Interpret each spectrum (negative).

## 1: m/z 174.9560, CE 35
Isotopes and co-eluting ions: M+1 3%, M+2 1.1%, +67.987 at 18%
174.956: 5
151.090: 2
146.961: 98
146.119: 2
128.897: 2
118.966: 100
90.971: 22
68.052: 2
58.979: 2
Reads as calcium adduct ion (CaC3H3O6-). tR 234 s.

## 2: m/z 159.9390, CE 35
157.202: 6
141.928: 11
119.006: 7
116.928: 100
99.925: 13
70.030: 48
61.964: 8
Reads as inorganic or metal-containing ion. tR 233 s.

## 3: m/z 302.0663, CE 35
267.073: 59
260.816: 14
135.031: 100 "C5H3N4O-"
110.024: 27 "C5H4NO2-"
84.917: 15
69.997: 16
Ion C10H13ClN5O4-, likely [M+Cl]- of C10H13N5O4; structure open. This ion alone may not settle the call. The spectrum may be mixed. tR 233 s.

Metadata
Organism: Homo sapiens
Instrument: Thermo Fusion Tribrid Orbitrap
Preparation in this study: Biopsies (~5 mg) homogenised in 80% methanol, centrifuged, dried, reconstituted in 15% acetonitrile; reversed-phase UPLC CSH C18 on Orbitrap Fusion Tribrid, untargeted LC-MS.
Clinical group: non-IBD control
Material: colon biopsy
Treatment: none (non-IBD control)
Sample: sample source: Biopsy; factor: Control
Project: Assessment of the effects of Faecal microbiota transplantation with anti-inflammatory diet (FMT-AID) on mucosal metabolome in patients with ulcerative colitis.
